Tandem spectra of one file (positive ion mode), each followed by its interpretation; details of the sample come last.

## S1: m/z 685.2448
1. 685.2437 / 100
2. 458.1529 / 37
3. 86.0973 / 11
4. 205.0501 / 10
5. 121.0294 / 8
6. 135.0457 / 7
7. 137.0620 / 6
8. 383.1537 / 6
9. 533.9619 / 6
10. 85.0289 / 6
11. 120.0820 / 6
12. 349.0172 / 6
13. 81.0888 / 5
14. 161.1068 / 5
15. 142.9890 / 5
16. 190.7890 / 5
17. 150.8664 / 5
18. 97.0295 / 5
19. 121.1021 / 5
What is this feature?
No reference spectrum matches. No formula scored well. Fragments with one fitting formula: 161.1068 C10H13N2+, 85.0289 C4H5O2+. Retention time: 163 s.

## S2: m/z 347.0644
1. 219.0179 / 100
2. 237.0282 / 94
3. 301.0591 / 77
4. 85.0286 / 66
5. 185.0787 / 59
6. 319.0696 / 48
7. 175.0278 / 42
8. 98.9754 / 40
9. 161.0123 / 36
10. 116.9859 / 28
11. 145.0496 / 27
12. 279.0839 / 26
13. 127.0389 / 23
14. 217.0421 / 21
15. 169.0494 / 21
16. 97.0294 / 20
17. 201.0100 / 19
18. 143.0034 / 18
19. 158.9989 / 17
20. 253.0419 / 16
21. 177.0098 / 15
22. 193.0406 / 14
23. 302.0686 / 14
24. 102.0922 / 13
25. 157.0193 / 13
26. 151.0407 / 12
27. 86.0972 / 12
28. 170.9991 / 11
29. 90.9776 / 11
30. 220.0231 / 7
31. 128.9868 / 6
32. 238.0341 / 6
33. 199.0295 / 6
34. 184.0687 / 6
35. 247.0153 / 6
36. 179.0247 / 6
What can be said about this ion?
Likely metal adduct ion. Retention time: 70 s.

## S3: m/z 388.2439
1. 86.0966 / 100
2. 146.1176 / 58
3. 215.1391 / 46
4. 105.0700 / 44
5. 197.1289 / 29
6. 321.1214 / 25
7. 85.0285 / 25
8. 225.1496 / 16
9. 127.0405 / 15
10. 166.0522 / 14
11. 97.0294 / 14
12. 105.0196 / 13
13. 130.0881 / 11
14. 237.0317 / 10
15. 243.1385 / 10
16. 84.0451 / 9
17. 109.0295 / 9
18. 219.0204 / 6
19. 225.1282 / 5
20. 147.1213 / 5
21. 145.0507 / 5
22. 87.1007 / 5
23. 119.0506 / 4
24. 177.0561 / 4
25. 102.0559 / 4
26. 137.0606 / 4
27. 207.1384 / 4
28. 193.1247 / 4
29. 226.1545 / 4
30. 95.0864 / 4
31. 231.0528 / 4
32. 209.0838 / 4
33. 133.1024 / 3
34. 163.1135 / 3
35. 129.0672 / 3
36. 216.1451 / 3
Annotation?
Best ion formula, uncertain: C18H34N3O6+. Retention time: 168 s.
Fragment ions: 243.1385 C16H19O2+ | 225.1496 C13H21O3+ | 225.1282 C16H17O+ | 215.1391 C10H19N2O3+ | 197.1289 C10H17N2O2+ | 166.0522 C11H6N2+• | 146.1176 C7H16NO2+ | 137.0606 C8H9O2+ | 105.0700 C8H9+ | 102.0559 C4H8NO2+ | 97.0294 C5H5O2+ | 86.0966 C5H12N+ | 85.0285 C4H5O2+ | 84.0451 C4H6NO+

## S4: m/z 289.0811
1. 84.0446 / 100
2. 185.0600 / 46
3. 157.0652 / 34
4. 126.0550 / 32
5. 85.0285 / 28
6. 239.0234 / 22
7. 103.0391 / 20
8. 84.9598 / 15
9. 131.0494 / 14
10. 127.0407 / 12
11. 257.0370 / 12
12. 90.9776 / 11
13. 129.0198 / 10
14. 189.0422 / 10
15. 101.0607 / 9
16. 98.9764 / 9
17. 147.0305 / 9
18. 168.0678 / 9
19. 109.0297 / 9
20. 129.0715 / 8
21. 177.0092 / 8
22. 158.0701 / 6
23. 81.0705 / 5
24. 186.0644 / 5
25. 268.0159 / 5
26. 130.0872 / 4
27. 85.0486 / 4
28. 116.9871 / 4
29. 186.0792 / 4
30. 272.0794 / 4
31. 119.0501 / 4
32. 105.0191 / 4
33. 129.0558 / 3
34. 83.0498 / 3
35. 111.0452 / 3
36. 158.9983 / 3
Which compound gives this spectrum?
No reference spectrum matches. Ranked ion formulas (unconfirmed): C14H13N2O5+ 0.09. Fragments with one fitting formula: 126.0550 C6H8NO2+, 103.0391 C4H7O3+, 85.0285 C4H5O2+, 84.0446 C4H6NO+, 81.0705 C6H9+. Often a marker: 84.0446 (glutamate or glutamine fragment); isomers are possible. Retention time: 136 s.

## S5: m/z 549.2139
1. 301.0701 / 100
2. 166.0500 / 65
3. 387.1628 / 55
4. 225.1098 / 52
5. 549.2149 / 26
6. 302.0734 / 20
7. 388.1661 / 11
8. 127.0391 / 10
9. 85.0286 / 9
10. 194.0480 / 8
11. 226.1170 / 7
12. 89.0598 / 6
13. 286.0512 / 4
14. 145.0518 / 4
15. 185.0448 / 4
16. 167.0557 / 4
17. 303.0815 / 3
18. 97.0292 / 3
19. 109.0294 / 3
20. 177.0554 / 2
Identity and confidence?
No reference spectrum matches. No formula scored well. Losses from the precursor: C6H10O5 to 387.1628, C12H20O10 to 225.1098. Fragments with one fitting formula: 127.0391 C6H7O3+, 89.0598 C4H9O2+, 85.0286 C4H5O2+. Retention time: 139 s.

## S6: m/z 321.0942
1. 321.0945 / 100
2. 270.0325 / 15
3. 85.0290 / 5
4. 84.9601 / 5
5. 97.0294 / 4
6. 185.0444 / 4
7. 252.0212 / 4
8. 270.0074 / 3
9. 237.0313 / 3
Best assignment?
Ion formula C14H18NaO7+; adduct and structure open. This ion alone may not settle the call. Retention time: 90 s.

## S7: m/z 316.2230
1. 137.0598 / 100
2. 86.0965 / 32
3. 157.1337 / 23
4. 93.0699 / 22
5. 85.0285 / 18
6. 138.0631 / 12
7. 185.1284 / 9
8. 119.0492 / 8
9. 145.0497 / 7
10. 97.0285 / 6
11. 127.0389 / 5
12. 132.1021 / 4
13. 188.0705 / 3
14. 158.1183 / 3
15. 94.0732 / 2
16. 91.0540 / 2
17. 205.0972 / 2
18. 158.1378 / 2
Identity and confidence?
Likely formula C15H29N3O4 ([M+H]+, ion C15H30N3O4+). This scan alone may not settle the call. Retention time: 139 s.
Ranked candidates for C15H29N3O4 [M+H]+: Leu-Ala-Leu, CC(C)CC(N)C(=O)NC(C)C(=O)NC(CC(C)C)C(=O)O, p=12% | Ala-Ile-Ile, CCC(C)C(NC(=O)C(NC(=O)C(C)N)C(C)CC)C(=O)O, p=5% | Ile-Ala-Ile, CCC(C)C(N)C(=O)NC(C)C(=O)NC(C(=O)O)C(C)CC, p=5% | Ala-Leu-Leu, CC(C)CC(NC(=O)C(CC(C)C)NC(=O)C(C)N)C(=O)O, p=5% | Ala-Ile-Leu, CCC(C)C(NC(=O)C(C)N)C(=O)NC(CC(C)C)C(=O)O, p=3% | none of these, p=70%
Fragment ions: 185.1284 C9H17N2O2+ | 157.1337 C8H17N2O+ | 145.0497 C6H9O4+ | 137.0598 C8H9O2+ | 132.1021 C6H14NO2+ | 127.0389 C6H7O3+ | 119.0492 C8H7O+ | 97.0285 C5H5O2+ | 93.0699 C7H9+ | 86.0965 C5H12N+ | 85.0285 C4H5O2+

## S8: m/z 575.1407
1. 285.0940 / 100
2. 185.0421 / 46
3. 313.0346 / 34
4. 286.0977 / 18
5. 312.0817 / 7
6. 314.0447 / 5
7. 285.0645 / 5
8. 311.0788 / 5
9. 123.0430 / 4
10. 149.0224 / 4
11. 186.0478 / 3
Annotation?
Best ion formula, uncertain: C21H26ClF2N8O5S+. Retention time: 71 s.
Ranked candidates for C21H25ClF2N8O5S [M+H]+: COc1ncnc(OC)c1-n1c(NS(=O)(=O)C(C)C(OC)c2ncc(Cl)cn2)nnc1C1CCC1C(F)F, p=34% | none of these, p=66%

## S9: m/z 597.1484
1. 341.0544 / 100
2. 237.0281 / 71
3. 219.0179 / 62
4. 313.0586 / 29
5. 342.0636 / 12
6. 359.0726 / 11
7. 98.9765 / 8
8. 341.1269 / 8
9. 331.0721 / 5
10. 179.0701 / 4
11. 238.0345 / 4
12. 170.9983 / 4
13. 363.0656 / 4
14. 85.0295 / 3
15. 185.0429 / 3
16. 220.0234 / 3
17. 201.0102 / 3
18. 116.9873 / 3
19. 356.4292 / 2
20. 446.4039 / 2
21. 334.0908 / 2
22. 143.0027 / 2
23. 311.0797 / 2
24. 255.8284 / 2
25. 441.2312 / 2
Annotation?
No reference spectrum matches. No formula scored well. Retention time: 74 s.

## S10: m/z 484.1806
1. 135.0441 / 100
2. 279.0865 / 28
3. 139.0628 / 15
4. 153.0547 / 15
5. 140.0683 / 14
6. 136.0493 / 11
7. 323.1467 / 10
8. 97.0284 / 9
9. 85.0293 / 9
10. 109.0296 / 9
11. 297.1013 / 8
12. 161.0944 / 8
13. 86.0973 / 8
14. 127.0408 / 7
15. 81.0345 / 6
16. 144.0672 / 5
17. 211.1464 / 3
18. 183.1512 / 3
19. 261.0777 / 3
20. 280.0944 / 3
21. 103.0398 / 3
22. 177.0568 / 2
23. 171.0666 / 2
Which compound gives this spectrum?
Best ion formula, uncertain: C22H30NO11+. Retention time: 138 s.
Fragment ions: 279.0865 C14H15O6+ | 153.0547 C8H9O3+ | 135.0441 C8H7O2+ | 97.0284 C5H5O2+ | 85.0293 C4H5O2+ | 81.0345 C5H5O+

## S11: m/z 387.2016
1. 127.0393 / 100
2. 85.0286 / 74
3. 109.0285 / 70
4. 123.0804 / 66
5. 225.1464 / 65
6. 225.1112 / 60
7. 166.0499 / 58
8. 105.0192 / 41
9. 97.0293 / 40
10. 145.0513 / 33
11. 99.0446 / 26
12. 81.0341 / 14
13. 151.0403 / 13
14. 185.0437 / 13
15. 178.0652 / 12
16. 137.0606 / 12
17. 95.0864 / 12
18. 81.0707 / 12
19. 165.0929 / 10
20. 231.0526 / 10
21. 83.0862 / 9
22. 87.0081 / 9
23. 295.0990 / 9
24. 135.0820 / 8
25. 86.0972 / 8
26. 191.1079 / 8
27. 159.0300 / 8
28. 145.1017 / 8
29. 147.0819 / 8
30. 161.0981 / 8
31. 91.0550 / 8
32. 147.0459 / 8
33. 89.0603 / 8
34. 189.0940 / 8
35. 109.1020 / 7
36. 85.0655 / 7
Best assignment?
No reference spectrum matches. No formula scored well. Fragments with one fitting formula: 145.1017 C11H13+, 127.0393 C6H7O3+, 109.1020 C8H13+, 109.0285 C6H5O2+, 99.0446 C5H7O2+, 97.0293 C5H5O2+, 91.0550 C7H7+, 89.0603 C4H9O2+, 87.0081 C3H3O3+, 86.0972 C5H12N+, 85.0655 C5H9O+, 85.0286 C4H5O2+, 83.0862 C6H11+, 81.0707 C6H9+, 81.0341 C5H5O+. Retention time: 177 s.

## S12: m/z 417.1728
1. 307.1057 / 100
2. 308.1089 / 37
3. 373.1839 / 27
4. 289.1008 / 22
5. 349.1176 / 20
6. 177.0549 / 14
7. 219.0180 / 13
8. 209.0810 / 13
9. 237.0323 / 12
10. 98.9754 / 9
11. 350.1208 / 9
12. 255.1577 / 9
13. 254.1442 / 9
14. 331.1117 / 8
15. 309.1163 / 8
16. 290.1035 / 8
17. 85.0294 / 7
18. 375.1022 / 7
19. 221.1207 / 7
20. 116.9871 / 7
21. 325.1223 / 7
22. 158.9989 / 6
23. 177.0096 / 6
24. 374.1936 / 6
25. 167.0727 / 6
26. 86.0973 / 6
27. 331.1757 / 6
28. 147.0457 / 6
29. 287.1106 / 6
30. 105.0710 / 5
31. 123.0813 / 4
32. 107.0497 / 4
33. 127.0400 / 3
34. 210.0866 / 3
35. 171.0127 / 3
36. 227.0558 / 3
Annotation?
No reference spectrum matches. No formula scored well. Losses from the precursor: CO2 to 373.1839. Fragments with one fitting formula: 86.0973 C5H12N+. Retention time: 149 s.

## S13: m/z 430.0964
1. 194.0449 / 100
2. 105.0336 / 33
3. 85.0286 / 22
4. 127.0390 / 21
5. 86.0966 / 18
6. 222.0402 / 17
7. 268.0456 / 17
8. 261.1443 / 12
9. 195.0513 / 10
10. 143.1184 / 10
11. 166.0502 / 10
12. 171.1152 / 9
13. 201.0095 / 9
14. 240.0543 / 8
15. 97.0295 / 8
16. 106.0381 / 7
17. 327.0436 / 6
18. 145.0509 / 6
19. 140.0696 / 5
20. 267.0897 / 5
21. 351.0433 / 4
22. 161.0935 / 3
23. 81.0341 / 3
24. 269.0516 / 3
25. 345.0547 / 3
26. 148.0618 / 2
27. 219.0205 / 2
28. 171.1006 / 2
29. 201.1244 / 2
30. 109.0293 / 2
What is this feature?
Likely formula C17H19NO12 ([M+H]+, ion C17H20NO12+). Retention time: 94 s.
Fragment ions: 268.0456 C11H10NO7+ | 222.0402 C10H8NO5+ | 194.0449 C9H8NO4+ | 166.0502 C8H8NO3+ | 127.0390 C6H7O3+ | 105.0336 C7H5O+ | 86.0966 C5H12N+ | 85.0286 C4H5O2+

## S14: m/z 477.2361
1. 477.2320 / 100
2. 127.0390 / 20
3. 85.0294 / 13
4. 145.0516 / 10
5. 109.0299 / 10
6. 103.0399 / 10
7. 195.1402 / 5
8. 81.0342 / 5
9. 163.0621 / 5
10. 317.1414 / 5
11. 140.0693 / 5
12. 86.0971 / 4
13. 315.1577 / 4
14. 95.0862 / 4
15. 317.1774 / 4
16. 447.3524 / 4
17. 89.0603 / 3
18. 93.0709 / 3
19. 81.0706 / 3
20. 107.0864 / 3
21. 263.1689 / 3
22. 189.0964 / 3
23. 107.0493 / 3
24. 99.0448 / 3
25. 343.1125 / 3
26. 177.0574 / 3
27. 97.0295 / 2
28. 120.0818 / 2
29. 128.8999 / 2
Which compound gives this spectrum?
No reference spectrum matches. No formula scored well. Fragments with one fitting formula: 127.0390 C6H7O3+, 107.0493 C7H7O+, 99.0448 C5H7O2+, 95.0862 C7H11+, 89.0603 C4H9O2+, 86.0971 C5H12N+, 81.0706 C6H9+, 81.0342 C5H5O+. Often a marker: 89.0603 (polyethylene glycol unit), 86.0971 (leucine or isoleucine immonium); isomers are possible. Retention time: 177 s.

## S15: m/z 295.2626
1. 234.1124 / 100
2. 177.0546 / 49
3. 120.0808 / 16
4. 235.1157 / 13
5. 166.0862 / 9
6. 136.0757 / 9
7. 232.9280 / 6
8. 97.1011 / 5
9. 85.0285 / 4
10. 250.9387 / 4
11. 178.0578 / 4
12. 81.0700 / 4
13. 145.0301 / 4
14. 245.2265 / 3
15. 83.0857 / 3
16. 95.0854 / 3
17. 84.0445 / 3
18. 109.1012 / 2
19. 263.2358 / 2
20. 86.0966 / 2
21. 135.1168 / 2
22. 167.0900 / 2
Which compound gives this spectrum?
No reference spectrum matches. No formula scored well. Fragments with one fitting formula: 97.1011 C7H13+. Retention time: 92 s.

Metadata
Sample origin: Zea mays with Bacillus subtilis
Acquired on: Q-Exactive
Study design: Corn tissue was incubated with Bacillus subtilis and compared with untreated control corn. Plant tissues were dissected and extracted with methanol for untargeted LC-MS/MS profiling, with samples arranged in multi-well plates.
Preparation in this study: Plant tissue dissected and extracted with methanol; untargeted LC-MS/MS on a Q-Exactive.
Treatment: Bacillus subtilis inoculation
Material: corn plant tissue
Extract: methanol
Dataset: Corn-Bacillus Interaction V
Tags: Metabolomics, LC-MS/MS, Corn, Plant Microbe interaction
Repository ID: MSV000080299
